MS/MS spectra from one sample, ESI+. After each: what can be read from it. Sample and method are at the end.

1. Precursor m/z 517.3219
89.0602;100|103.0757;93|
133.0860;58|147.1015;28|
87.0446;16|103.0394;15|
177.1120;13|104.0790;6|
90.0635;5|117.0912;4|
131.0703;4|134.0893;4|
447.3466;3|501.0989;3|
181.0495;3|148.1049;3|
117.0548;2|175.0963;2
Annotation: Tentatively COCCOCCOCCOCCOCCOCCOCCOCCOCCOCCOCCO (C23H48O12, [M+H]+). It comes off at 2.6 min.
Structure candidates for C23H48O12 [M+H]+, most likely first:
  COCCOCCOCCOCCOCCOCCOCCOCCOCCOCCOCCO (70%)
  other (30%)

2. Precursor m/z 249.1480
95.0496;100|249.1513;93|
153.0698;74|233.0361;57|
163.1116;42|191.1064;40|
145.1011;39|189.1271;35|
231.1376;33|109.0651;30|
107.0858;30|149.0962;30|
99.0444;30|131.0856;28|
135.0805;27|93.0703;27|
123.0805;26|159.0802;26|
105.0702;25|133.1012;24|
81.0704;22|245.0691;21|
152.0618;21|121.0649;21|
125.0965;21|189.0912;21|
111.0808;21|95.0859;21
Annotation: Neutral losses: H2O to 231.1376, C2H4O2 to 189.1271. Low-mass fragments fit 149.0962 C10H13O+, 145.1011 C11H13+, 135.0805 C9H11O+, 131.0856 C10H11+, 109.0651 C7H9O+, 107.0858 C8H11+, 99.0444 C5H7O2+, 95.0496 C6H7O+. It comes off at 2.8 min.

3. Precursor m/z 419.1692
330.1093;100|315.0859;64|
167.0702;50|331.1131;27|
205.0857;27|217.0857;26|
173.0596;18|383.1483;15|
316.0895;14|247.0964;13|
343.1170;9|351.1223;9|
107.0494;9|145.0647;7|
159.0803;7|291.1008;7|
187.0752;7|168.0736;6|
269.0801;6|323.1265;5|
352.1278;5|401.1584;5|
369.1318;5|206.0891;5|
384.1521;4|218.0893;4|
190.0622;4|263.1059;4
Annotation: Neutral losses: 2 H2O to 383.1483. [M+H]+ of C22H26O8; probably syringaresinol, COc1cc(C2OCC3C(c4cc(OC)c(O)c(OC)c4)OCC23)cc(OC)c1O or a near isomer. It comes off at 2.7 min.
Structure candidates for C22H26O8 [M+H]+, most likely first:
  syringaresinol, COc1cc(C2OCC3C(c4cc(OC)c(O)c(OC)c4)OCC23)cc(OC)c1O (44%)
  other (56%)

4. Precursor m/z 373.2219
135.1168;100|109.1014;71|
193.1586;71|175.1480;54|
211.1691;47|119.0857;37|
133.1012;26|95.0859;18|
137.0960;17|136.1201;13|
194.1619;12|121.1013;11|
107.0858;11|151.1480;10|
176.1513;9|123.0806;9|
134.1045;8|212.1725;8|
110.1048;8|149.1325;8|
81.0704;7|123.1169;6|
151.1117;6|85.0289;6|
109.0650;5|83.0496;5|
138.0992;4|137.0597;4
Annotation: Neutral losses: C6H10O5 to 211.1691, C6H12O6 to 193.1586. Likely formula C19H32O7 ([M+H]+, ion C19H33O7+). It comes off at 2.6 min.
Structure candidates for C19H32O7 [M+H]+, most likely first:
  CC1=CC(=O)CC(C)(C)C1CCC(C)OC1OC(CO)C(O)C(O)C1O (12%)
  other (88%)

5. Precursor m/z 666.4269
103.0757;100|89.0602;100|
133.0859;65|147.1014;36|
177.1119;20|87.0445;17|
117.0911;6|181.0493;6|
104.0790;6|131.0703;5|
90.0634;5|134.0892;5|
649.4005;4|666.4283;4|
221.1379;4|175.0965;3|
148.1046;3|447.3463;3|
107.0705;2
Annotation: Likely COCCOCCOCCOCCOCCOCCOCCOCCOCCOCCOCCOCCOCCOCCO (C29H60O15, [M+NH4]+). It comes off at 2.8 min.
Structure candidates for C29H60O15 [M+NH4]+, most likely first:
  COCCOCCOCCOCCOCCOCCOCCOCCOCCOCCOCCOCCOCCOCCO (72%)
  other (28%)

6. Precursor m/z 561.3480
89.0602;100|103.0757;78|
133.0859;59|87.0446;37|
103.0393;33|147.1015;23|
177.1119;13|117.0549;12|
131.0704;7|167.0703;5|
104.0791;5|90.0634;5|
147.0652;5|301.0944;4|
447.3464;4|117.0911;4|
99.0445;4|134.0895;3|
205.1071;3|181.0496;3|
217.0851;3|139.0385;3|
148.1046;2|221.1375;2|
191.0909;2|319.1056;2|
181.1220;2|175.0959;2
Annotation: Tentatively COCCOCCOCCOCCOCCOCCOCCOCCOCCOCCOCCOCCO (C25H52O13, [M+H]+). Class: Organooxygen compounds. It comes off at 2.7 min.
Structure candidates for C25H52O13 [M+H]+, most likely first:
  COCCOCCOCCOCCOCCOCCOCCOCCOCCOCCOCCOCCO (62%)
  other (38%)

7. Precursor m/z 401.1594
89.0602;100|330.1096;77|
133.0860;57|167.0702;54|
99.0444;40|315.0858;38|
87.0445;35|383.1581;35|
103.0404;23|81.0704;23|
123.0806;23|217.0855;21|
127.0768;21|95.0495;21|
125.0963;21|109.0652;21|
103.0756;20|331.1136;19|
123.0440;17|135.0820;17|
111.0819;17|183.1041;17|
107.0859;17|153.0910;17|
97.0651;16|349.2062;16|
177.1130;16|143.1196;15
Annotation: Best ion formula, uncertain: C22H25O7+. A better scan would help confirm this. It comes off at 2.8 min.
Structure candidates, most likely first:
  syringaresinol, COc1cc(C2OCC3C(c4cc(OC)c(O)c(OC)c4)OCC23)cc(OC)c1O as [M+H-H2O]+ (16%)
  C=C1C(=C)C(c2cc(OC)c(O)c(OC)c2)OC1c1cc(OC)c(O)c(OC)c1 as [M+H]+ (3%)
  other (81%)

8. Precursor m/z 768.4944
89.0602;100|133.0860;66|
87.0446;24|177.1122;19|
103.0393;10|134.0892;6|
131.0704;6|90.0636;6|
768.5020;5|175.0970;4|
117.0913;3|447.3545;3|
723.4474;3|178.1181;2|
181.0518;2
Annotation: Likely formula C34H70O17 ([M+NH4]+, ion C34H74NO17+). It comes off at 2.7 min.
Structure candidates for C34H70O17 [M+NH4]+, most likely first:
  CCC(CO)(COCCOCCOCCOCCOCCOCCOCCO)COCCOCCOCCOCCOCCOCCOCCO (in silico) (7%)
  CCC(COCCOCCOCCOCCO)(COCCOCCOCCOCCOCCO)COCCOCCOCCOCCOCCO (in silico) (4%)
  other (89%)

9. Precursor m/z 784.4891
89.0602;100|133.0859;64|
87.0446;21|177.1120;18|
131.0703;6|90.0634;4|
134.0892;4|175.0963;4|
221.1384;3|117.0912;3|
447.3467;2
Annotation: Likely HO-PEG17-OH, OCCOCCOCCOCCOCCOCCOCCOCCOCCOCCOCCOCCOCCOCCOCCOCCOCCO (C34H70O18, [M+NH4]+). It comes off at 2.7 min.
Structure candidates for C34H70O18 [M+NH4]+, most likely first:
  HO-PEG17-OH, OCCOCCOCCOCCOCCOCCOCCOCCOCCOCCOCCOCCOCCOCCOCCOCCOCCO (87%)
  other (13%)

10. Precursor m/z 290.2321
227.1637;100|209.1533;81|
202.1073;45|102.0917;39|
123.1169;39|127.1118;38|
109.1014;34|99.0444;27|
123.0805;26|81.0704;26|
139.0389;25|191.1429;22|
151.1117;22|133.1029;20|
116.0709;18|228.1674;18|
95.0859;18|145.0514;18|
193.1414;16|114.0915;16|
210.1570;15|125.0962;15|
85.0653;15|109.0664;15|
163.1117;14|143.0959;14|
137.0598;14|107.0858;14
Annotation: Composition C15H32NO4+; not identified further. A better scan would help confirm this. It comes off at 2.6 min.

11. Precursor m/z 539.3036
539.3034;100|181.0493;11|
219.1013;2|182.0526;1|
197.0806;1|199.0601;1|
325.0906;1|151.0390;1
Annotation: Tentatively COCCOCCOCCOCCOCCOCCOCCOCCOCCOCCOCCO (C23H48O12, [M+Na]+). This ion alone may not settle the call. It comes off at 2.6 min.

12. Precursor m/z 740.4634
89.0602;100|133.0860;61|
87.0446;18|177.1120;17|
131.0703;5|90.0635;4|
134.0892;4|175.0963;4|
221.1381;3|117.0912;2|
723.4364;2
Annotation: Likely HO-PEG16-OH, OCCOCCOCCOCCOCCOCCOCCOCCOCCOCCOCCOCCOCCOCCOCCOCCO (C32H66O17, [M+NH4]+). It comes off at 2.7 min.
Structure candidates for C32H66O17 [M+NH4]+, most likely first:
  HO-PEG16-OH, OCCOCCOCCOCCOCCOCCOCCOCCOCCOCCOCCOCCOCCOCCOCCOCCO (84%)
  other (16%)

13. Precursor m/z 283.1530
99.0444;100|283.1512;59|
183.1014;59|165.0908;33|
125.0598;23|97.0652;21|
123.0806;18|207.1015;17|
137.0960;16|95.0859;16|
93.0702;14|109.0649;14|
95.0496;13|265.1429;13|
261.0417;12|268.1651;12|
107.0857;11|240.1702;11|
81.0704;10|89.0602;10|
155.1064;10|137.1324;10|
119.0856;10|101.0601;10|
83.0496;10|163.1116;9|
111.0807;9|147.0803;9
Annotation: Neutral losses: H2O to 265.1429, C6H10O4 to 137.0960. Low-mass fragments fit 125.0598 C7H9O2+, 123.0806 C8H11O+, 109.0649 C7H9O+, 99.0444 C5H7O2+, 97.0652 C6H9O+, 95.0859 C7H11+, 95.0496 C6H7O+, 93.0702 C7H9+. Candidate ion formulas, none certain: C15H23O5+ (score 0.88, explains 88%). It comes off at 2.8 min.

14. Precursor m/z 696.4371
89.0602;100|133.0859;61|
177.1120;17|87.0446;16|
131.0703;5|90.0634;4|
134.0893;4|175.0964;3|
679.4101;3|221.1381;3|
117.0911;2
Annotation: Likely HO-PEG15-OH, OCCOCCOCCOCCOCCOCCOCCOCCOCCOCCOCCOCCOCCOCCOCCO (C30H62O16, [M+NH4]+). It comes off at 2.6 min.
Structure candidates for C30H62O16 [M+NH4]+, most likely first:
  HO-PEG15-OH, OCCOCCOCCOCCOCCOCCOCCOCCOCCOCCOCCOCCOCCOCCOCCO (89%)
  other (11%)

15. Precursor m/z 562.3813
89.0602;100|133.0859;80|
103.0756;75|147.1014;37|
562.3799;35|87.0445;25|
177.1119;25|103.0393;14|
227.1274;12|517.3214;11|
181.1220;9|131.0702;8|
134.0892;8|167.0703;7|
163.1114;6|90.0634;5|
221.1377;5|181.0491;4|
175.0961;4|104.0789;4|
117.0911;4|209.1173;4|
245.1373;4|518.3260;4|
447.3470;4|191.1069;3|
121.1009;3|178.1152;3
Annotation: Best ion formula, uncertain: C25H56NO12+. It comes off at 2.6 min.

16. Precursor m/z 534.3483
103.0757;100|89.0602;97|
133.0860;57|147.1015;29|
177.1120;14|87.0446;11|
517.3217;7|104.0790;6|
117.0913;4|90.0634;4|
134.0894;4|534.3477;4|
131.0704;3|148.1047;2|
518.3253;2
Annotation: Likely COCCOCCOCCOCCOCCOCCOCCOCCOCCOCCOCCO (C23H48O12, [M+NH4]+). Class: Organooxygen compounds. It comes off at 2.6 min.
Structure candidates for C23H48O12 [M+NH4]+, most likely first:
  COCCOCCOCCOCCOCCOCCOCCOCCOCCOCCOCCO (77%)
  other (23%)

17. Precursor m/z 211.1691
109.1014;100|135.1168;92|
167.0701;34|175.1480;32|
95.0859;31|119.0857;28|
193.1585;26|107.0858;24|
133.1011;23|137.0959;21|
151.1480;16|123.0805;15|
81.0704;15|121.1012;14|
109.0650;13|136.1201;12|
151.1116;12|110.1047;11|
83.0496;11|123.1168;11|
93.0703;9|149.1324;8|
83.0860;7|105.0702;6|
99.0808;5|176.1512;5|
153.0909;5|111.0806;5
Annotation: Neutral losses: H2O to 193.1585, 2 H2O to 175.1480, C2H4O2 to 151.1480. Likely formula C13H22O2 ([M+H]+, ion C13H23O2+). It comes off at 2.7 min.

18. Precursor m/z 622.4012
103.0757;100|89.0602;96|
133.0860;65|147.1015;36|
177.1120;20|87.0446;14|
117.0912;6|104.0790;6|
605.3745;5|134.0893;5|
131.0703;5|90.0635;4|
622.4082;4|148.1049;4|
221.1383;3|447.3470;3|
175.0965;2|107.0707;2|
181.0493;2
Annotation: Tentatively COCCOCCOCCOCCOCCOCCOCCOCCOCCOCCOCCOCCOCCO (C27H56O14, [M+NH4]+). It comes off at 2.7 min.
Structure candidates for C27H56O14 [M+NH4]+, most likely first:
  COCCOCCOCCOCCOCCOCCOCCOCCOCCOCCOCCOCCOCCO (65%)
  other (35%)

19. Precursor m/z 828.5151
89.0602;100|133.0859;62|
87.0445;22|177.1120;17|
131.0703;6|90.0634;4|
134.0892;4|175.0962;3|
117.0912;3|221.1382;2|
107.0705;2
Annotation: Likely OCCOCCOCCOCCOCCOCCOCCOCCOCCOCCOCCOCCOCCOCCOCCOCCOCCOCCO (C36H74O19, [M+NH4]+). Class: Organooxygen compounds. It comes off at 2.8 min.
Structure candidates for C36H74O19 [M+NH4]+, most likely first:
  OCCOCCOCCOCCOCCOCCOCCOCCOCCOCCOCCOCCOCCOCCOCCOCCOCCOCCO (70%)
  other (30%)

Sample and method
Organism: Homo sapiens
MS platform: Q Exactive
Study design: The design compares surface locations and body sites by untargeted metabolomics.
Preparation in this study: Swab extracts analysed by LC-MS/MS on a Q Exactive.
Material: skin swab
Title: MS Human habitat Group 3
